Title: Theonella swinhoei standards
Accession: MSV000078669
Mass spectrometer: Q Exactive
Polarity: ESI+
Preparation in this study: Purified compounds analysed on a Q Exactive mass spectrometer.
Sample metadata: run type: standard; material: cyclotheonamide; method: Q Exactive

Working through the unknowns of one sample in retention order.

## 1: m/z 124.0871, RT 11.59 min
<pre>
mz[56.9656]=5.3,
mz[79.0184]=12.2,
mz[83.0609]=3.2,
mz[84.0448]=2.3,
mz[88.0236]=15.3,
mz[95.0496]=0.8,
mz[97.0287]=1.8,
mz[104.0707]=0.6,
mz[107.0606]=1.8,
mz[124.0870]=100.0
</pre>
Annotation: Ion formula C6H10N3+; adduct and structure open. May be an in-source fragment.

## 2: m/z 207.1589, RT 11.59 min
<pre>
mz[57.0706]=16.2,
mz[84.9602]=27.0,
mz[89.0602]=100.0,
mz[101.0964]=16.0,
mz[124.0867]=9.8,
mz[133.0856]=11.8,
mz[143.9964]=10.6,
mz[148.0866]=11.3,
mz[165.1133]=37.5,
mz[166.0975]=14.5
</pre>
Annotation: Likely Triethylene glycol monobutyl ether, CCCCOCCOCCOCCO (C10H22O4, [M+H]+). Class: Organooxygen compounds.
Fragment ions: 165.1133: C7H17O4+ (loss of C3H6); 133.0856: C6H13O3+ (loss of C4H10O); 101.0964: C6H13O+; 89.0602: C4H9O2+; 57.0706: C4H9+
Chance of each structure for C10H22O4 [M+H]+: Triethylene glycol monobutyl ether, CCCCOCCOCCOCCO (84%); something else (16%)

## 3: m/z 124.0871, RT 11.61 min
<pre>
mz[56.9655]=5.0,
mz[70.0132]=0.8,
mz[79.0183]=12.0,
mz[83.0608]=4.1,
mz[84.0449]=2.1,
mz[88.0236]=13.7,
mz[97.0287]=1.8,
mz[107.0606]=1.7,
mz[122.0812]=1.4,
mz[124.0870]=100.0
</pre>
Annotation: Ion formula C6H10N3+; adduct and structure open. May be an in-source fragment.

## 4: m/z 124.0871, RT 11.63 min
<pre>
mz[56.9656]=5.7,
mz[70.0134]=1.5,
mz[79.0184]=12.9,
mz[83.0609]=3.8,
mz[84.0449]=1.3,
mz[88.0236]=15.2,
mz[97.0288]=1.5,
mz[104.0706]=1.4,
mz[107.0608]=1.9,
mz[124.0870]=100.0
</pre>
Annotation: Ion formula C6H10N3+; adduct and structure open. May be an in-source fragment.

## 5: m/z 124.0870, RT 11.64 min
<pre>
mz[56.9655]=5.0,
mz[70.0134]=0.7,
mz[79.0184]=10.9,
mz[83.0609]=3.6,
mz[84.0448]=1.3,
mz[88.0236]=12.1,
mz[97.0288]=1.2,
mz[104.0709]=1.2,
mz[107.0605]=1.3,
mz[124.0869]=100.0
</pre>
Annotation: Ion formula probably C6H10N3+. May be an in-source fragment.

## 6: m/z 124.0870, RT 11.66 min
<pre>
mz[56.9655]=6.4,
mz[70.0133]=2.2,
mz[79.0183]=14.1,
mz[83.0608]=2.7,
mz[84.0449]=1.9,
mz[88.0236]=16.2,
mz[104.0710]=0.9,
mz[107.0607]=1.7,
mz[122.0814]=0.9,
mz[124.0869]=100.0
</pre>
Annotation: Ion formula C6H10N3+; adduct and structure open. May be an in-source fragment.

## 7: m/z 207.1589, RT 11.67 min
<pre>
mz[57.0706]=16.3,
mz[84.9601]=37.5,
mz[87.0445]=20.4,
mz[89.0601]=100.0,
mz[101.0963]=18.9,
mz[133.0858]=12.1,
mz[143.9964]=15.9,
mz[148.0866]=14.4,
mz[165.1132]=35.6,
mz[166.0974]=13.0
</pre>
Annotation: [M+H]+ of C10H22O4; probably Triethylene glycol monobutyl ether, CCCCOCCOCCOCCO or a near isomer.
Fragment ions: 165.1132: C7H17O4+ (loss of C3H6); 133.0858: C6H13O3+ (loss of C4H10O); 101.0963: C6H13O+; 89.0601: C4H9O2+; 87.0445: C4H7O2+; 57.0706: C4H9+
Chance of each structure for C10H22O4 [M+H]+: Triethylene glycol monobutyl ether, CCCCOCCOCCOCCO (49%); something else (51%)

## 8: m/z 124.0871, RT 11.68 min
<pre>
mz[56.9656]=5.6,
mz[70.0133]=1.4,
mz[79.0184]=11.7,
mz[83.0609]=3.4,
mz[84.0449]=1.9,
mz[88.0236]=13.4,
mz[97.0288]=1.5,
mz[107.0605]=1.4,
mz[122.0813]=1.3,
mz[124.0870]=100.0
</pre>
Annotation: Ion formula probably C6H10N3+. This spectrum alone may not be enough to confirm it.

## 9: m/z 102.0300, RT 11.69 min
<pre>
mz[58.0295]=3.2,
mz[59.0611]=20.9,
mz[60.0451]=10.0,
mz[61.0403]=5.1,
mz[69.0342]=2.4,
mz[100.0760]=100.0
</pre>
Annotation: No confident match or formula.

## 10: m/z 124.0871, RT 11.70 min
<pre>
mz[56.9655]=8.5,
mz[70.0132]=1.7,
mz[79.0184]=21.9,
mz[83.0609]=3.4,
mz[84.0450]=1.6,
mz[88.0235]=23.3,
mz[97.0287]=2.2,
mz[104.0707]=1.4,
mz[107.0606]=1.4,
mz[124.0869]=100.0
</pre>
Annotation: Ion formula probably C6H10N3+. This spectrum alone may not be enough to confirm it.

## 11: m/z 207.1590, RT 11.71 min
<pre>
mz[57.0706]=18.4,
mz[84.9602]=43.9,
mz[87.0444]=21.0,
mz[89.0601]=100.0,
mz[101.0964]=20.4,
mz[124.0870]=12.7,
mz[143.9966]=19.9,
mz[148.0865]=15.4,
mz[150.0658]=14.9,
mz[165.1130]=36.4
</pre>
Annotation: [M+H]+ of C10H22O4; probably Triethylene glycol monobutyl ether, CCCCOCCOCCOCCO or a near isomer.
Fragment ions: 165.1130: C7H17O4+ (loss of C3H6); 101.0964: C6H13O+; 89.0601: C4H9O2+; 87.0444: C4H7O2+; 57.0706: C4H9+
Chance of each structure for C10H22O4 [M+H]+: Triethylene glycol monobutyl ether, CCCCOCCOCCOCCO (49%); something else (51%)

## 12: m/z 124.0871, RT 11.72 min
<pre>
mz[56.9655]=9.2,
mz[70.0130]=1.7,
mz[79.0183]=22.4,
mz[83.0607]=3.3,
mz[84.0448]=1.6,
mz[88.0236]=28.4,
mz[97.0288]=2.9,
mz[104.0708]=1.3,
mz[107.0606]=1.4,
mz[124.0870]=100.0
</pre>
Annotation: Ion formula C6H10N3+; adduct and structure open. May be an in-source fragment.

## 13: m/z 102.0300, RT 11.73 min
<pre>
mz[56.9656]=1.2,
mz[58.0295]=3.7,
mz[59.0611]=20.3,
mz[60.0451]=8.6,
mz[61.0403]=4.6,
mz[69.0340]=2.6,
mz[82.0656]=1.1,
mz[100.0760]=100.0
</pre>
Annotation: Unknown.

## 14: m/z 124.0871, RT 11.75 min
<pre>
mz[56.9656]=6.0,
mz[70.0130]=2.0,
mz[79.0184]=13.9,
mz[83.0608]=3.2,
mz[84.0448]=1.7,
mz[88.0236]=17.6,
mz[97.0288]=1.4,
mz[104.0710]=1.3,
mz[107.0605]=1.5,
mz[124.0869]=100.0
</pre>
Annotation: Ion formula C6H10N3+; adduct and structure open. May be an in-source fragment.

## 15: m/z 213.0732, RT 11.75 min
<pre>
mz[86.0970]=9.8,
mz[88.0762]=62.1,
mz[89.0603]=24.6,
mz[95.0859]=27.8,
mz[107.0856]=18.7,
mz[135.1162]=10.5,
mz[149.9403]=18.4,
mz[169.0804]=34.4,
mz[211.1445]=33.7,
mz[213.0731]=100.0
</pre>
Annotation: By mass alone: 89.0603 C4H9O2+. Often a marker: 89.0603 (polyethylene glycol unit); isomers are possible.

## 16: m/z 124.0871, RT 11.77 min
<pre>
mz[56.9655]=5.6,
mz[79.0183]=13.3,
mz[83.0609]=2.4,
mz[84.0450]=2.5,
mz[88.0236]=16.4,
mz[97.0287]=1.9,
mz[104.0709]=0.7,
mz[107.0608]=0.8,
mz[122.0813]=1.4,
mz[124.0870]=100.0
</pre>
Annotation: Ion formula C6H10N3+; adduct and structure open. May be an in-source fragment.

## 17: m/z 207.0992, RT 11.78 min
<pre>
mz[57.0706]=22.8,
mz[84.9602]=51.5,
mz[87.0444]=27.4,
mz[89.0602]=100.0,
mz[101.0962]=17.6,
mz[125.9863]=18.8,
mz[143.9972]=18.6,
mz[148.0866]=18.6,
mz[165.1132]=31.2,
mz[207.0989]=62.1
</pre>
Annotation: Ion C10H16NaO3+, likely [M+Na]+ of C10H16O3; structure open. Another ion of the same compound would help confirm this.
Fragment ions: 207.0989: C10H16NaO3+ (precursor); 101.0962: C6H13O+; 89.0602: C4H9O2+; 87.0444: C4H7O2+; 57.0706: C4H9+

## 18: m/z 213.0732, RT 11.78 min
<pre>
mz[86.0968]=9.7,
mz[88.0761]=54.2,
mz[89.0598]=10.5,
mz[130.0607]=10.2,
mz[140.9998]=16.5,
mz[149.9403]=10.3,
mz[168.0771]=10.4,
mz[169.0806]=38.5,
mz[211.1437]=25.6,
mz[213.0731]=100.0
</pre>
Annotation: By mass alone: 168.0771 C7H10N3O2+, 89.0598 C4H9O2+. Often a marker: 89.0598 (polyethylene glycol unit); isomers are possible.

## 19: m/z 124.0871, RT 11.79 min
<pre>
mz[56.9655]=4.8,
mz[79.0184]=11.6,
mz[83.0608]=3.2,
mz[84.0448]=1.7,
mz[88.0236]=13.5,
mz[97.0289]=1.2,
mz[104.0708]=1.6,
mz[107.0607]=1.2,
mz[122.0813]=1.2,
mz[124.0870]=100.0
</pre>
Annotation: Ion formula C6H10N3+; adduct and structure open. May be an in-source fragment.

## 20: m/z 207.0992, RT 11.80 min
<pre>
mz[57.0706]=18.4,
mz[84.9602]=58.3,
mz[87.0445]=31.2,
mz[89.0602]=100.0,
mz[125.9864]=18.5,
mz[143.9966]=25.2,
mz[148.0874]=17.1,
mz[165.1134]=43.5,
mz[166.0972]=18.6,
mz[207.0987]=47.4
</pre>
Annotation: Ion C10H16NaO3+, likely [M+Na]+ of C10H16O3; structure open. Another ion of the same compound would help confirm this.
Fragment ions: 207.0987: C10H16NaO3+ (precursor); 89.0602: C4H9O2+; 87.0445: C4H7O2+; 57.0706: C4H9+

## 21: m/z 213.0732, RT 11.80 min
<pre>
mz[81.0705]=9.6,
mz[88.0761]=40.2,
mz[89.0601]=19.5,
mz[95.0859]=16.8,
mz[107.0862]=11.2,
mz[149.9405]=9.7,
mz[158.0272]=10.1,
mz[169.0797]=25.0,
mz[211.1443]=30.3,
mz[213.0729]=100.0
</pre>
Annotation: By mass alone: 89.0601 C4H9O2+, 81.0705 C6H9+. Often a marker: 89.0601 (polyethylene glycol unit); isomers are possible.

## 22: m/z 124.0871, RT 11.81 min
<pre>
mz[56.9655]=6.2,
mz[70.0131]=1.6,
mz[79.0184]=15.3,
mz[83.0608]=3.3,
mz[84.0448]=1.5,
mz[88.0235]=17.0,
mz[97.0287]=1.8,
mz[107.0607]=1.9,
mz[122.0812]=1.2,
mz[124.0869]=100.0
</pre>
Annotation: Ion formula C6H10N3+; adduct and structure open. May be an in-source fragment.

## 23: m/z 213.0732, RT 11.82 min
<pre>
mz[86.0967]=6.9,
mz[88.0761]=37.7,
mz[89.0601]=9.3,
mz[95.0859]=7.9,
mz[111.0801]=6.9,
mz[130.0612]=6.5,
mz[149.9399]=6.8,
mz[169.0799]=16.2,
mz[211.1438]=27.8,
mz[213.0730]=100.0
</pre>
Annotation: By mass alone: 89.0601 C4H9O2+. Often a marker: 89.0601 (polyethylene glycol unit); isomers are possible.

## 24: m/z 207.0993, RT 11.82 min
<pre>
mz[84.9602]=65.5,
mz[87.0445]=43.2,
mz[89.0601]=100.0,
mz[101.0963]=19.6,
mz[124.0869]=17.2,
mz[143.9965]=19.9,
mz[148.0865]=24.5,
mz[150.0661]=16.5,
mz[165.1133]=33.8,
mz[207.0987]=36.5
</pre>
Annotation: Ion C10H16NaO3+, likely [M+Na]+ of C10H16O3; structure open. Another ion of the same compound would help confirm this.
Fragment ions: 207.0987: C10H16NaO3+ (precursor); 101.0963: C6H13O+; 89.0601: C4H9O2+; 87.0445: C4H7O2+

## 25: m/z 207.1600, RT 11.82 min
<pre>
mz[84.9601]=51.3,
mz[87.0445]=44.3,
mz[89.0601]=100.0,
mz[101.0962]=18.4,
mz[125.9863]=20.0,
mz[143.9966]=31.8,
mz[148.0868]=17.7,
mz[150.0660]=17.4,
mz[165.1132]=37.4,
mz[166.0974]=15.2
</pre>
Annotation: [M+H]+ of C10H22O4; probably Triethylene glycol monobutyl ether, CCCCOCCOCCOCCO or a near isomer.
Fragment ions: 165.1132: C7H17O4+ (loss of C3H6); 101.0962: C6H13O+; 89.0601: C4H9O2+; 87.0445: C4H7O2+
Chance of each structure for C10H22O4 [M+H]+: Triethylene glycol monobutyl ether, CCCCOCCOCCOCCO (49%); something else (51%)

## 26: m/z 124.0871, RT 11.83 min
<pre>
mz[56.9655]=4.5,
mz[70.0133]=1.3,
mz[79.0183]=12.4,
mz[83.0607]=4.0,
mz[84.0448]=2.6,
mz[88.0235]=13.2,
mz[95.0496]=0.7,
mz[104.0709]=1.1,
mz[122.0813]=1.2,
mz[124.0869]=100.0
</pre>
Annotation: Ion formula C6H10N3+; adduct and structure open. May be an in-source fragment.

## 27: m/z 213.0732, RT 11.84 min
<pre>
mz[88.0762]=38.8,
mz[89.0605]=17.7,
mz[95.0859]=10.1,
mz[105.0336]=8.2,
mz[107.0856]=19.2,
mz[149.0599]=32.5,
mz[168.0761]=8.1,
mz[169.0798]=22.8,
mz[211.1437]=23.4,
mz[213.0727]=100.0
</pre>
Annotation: By mass alone: 89.0605 C4H9O2+. Often a marker: 89.0605 (polyethylene glycol unit); isomers are possible.

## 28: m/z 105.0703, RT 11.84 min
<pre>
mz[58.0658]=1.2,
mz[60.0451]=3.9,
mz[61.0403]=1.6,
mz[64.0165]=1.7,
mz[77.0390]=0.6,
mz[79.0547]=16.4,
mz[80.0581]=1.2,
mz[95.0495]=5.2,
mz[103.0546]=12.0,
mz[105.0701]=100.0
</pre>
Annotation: Ion formula probably C8H9+.

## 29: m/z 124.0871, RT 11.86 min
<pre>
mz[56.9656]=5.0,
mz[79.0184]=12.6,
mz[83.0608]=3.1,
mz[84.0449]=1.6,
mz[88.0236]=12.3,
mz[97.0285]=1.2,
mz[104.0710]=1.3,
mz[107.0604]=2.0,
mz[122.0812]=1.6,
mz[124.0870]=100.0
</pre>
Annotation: Ion formula probably C6H10N3+. This spectrum alone may not be enough to confirm it.

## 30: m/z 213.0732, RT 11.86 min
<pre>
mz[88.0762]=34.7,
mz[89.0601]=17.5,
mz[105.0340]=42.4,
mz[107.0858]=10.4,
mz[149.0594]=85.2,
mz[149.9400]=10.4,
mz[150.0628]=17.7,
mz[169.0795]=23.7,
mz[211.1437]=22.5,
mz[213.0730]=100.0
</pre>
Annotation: Ion formula probably C8H14NaO5+. This spectrum alone may not be enough to confirm it.

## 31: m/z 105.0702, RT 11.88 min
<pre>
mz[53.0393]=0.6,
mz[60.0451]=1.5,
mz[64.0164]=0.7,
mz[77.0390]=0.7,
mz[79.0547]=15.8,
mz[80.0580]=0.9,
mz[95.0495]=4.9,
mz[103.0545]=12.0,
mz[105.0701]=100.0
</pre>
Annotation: Ion formula C8H9+; adduct and structure open.

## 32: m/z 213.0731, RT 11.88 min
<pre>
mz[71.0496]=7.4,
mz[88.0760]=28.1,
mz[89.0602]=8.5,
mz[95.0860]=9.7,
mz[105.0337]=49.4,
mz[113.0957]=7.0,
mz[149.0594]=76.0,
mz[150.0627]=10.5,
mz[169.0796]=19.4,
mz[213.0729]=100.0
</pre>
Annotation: By mass alone: 89.0602 C4H9O2+, 71.0496 C4H7O+.

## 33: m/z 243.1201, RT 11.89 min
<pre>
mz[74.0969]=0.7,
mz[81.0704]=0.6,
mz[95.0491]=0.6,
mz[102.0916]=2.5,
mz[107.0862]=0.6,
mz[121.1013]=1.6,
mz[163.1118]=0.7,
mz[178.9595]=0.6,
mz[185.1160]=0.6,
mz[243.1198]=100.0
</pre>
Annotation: By mass alone: 107.0862 C8H11+, 102.0916 C5H12NO+, 81.0704 C6H9+.

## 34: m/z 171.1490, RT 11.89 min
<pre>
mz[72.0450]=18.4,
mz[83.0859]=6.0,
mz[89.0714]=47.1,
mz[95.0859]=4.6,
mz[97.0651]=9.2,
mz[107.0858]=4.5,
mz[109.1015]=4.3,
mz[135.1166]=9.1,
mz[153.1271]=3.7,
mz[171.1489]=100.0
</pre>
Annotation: [M+H]+ of C9H18N2O; a weak lead is 3-Cyclohexyl-1,1-dimethylurea, CN(C)C(=O)NC1CCCCC1 or something close to it.
Fragment ions: 171.1489: C9H19N2O+ (precursor); 109.1015: C8H13+ (loss of CH6N2O); 107.0858: C8H11+ (loss of CH8N2O); 97.0651: C6H9O+ (loss of C3H10N2); 95.0859: C7H11+ (loss of C2H8N2O); 89.0714: C3H9N2O+ (loss of C6H10); 83.0859: C6H11+ (loss of C3H8N2O); 72.0450: C3H6NO+ (loss of C6H13N)
Chance of each structure for C9H18N2O [M+H]+: 3-Cyclohexyl-1,1-dimethylurea, CN(C)C(=O)NC1CCCCC1 (29%); something else (71%)
